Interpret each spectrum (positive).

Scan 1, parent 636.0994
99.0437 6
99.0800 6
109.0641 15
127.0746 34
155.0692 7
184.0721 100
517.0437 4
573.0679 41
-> Low-mass fragments fit 99.0800 C6H11O+, 99.0437 C5H7O2+. RT 15.6 min.

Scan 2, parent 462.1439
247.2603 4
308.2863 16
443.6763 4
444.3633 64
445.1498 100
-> Likely siloxane background ion. This scan alone may not settle the call. RT 15.8 min.

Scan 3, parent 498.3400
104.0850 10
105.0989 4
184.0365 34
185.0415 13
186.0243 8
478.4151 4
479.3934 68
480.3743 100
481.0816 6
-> Tentative composition C27H48NO7+. This scan alone may not settle the call. Some main peaks are unassigned, so the spectrum may be mixed. RT 15.9 min.

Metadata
Source: Mus musculus
MS platform: LTQ Orbitrap Velos
Time: 7 days
Method: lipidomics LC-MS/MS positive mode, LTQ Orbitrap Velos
Material: lung
Study: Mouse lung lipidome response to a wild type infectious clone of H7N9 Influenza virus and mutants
Tags: omics, lipidomics, H7N9
MassIVE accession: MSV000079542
